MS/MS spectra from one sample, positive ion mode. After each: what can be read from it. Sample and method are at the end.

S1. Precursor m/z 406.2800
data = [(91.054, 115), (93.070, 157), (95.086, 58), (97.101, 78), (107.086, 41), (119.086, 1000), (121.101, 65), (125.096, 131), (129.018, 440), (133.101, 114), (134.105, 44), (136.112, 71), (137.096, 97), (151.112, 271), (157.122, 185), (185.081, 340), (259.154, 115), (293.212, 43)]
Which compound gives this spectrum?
C20H40NO7+; most likely C20H36O7 as [M+NH4]+. No structure assigned. Retention time: 646 s.
Annotated peaks: 293.212 = C18H29O3+ | 259.154 = C13H23O5+ | 185.081 = C9H13O4+ | 157.122 = C9H17O2+ | 151.112 = C10H15O+ | 137.096 = C9H13O+ | 133.101 = C10H13+ | 129.018 = C5H5O4+ | 125.096 = C8H13O+ | 121.101 = C9H13+ | 119.086 = C9H11+ | 107.086 = C8H11+ | 97.101 = C7H13+ | 95.086 = C7H11+ | 93.070 = C7H9+ | 91.054 = C7H7+

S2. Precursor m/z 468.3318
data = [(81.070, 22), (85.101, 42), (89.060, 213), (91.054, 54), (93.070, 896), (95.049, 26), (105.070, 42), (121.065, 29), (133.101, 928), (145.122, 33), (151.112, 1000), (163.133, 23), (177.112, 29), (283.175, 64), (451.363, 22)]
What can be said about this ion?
Ion formula probably C26H46NO6+. Retention time: 644 s.
Annotated peaks: 151.112 = C10H15O+ | 133.101 = C10H13+ | 105.070 = C8H9+ | 93.070 = C7H9+ | 91.054 = C7H7+ | 85.101 = C6H13+

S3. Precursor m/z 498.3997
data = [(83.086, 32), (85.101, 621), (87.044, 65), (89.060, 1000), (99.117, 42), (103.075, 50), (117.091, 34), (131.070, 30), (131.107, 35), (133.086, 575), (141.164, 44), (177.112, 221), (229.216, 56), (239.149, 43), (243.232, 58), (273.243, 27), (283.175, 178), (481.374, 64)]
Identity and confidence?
[M+NH4]+ of C25H52O8; a weak lead is CCCCCCCCCCCOCCOCCOCCOCCOCCOCCOCCO or something close to it. Class: Organooxygen compounds. Retention time: 641 s.
Annotated peaks: 481.374 = C25H53O8+ (NH3 lost) | 283.175 = C12H27O7+ | 243.232 = C15H31O2+ | 239.149 = C10H23O6+ | 229.216 = C14H29O2+ | 177.112 = C8H17O4+ | 141.164 = C10H21+ | 133.086 = C6H13O3+ | 103.075 = C5H11O2+ | 99.117 = C7H15+ | 89.060 = C4H9O2+ | 87.044 = C4H7O2+ | 85.101 = C6H13+

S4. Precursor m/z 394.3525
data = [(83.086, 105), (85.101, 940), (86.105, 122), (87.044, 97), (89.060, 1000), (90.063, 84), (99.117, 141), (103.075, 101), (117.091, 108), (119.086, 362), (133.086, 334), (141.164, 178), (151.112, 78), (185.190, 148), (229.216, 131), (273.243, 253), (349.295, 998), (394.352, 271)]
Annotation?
C21H48NO5+; most likely C21H44O5 as [M+NH4]+. No structure assigned. This scan alone may not settle the call. Retention time: 641 s.
Annotated peaks: 394.352 = C21H48NO5+ (precursor) | 349.295 = C19H41O5+ (C2H7N lost) | 185.190 = C12H25O+ | 151.112 = C10H15O+ | 141.164 = C10H21+ | 119.086 = C9H11+ | 117.091 = C6H13O2+ | 103.075 = C5H11O2+ | 99.117 = C7H15+ | 87.044 = C4H7O2+ | 85.101 = C6H13+ | 83.086 = C6H11+

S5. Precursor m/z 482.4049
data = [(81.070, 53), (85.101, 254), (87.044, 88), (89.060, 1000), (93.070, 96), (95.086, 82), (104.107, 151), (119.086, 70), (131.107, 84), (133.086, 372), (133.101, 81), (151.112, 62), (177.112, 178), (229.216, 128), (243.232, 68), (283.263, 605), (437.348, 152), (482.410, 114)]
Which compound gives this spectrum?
Ion formula probably C25H56NO7+. This scan alone may not settle the call. Retention time: 640 s.
Structure candidates for C25H52O7 [M+NH4]+, most likely first: CCCCCCCCCCCCCOCCOCCOCCOCCOCCOCCO, p=0.22 | something else, p=0.78
Annotated peaks: 482.410 = C25H56NO7+ (precursor) | 437.348 = C23H49O7+ (C2H7N lost) | 243.232 = C15H31O2+ | 229.216 = C14H29O2+ | 151.112 = C10H15O+ | 133.101 = C10H13+ | 131.107 = C7H15O2+ | 119.086 = C9H11+ | 95.086 = C7H11+ | 93.070 = C7H9+ | 87.044 = C4H7O2+ | 85.101 = C6H13+ | 81.070 = C6H9+

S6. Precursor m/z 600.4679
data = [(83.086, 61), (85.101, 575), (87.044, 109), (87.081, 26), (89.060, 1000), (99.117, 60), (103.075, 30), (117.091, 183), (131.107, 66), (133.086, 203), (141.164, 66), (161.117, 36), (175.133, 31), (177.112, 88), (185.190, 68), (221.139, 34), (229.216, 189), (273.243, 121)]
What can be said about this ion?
[M+NH4]+ of C30H62O10; probably Polidocanol, CCCCCCCCCCCCOCCOCCOCCOCCOCCOCCOCCOCCOCCO or a near isomer. Class: Organooxygen compounds. Retention time: 644 s.
Annotated peaks: 273.243 = C16H33O3+ | 229.216 = C14H29O2+ | 185.190 = C12H25O+ | 177.112 = C8H17O4+ | 141.164 = C10H21+ | 133.086 = C6H13O3+ | 131.107 = C7H15O2+ | 117.091 = C6H13O2+ | 99.117 = C7H15+ | 89.060 = C4H9O2+ | 87.044 = C4H7O2+ | 85.101 = C6H13+ | 83.086 = C6H11+

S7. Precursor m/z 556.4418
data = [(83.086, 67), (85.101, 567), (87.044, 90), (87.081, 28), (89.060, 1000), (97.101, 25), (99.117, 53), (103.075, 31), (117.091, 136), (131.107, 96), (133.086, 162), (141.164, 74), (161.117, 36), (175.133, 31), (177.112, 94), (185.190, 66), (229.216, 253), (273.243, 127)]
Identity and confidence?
[M+NH4]+ of C28H58O9; a weak lead is Octaethylene glycol monododecyl ether, CCCCCCCCCCCCOCCOCCOCCOCCOCCOCCOCCOCCO or something close to it. Class: Organooxygen compounds. Retention time: 646 s.
Annotated peaks: 273.243 = C16H33O3+ | 229.216 = C14H29O2+ | 185.190 = C12H25O+ | 177.112 = C8H17O4+ | 141.164 = C10H21+ | 133.086 = C6H13O3+ | 131.107 = C7H15O2+ | 117.091 = C6H13O2+ | 99.117 = C7H15+ | 89.060 = C4H9O2+ | 87.044 = C4H7O2+ | 85.101 = C6H13+ | 83.086 = C6H11+

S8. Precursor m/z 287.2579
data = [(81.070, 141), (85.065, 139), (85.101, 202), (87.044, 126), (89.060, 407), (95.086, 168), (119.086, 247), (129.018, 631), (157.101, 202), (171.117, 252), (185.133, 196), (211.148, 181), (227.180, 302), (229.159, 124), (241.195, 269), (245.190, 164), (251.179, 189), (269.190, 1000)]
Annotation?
Ion formula probably C17H35O3+. Much of the strong signal is not assigned to this ion. Retention time: 644 s.

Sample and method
Source given for the study: environmental samples
Mass spectrometer: Q Exactive
Study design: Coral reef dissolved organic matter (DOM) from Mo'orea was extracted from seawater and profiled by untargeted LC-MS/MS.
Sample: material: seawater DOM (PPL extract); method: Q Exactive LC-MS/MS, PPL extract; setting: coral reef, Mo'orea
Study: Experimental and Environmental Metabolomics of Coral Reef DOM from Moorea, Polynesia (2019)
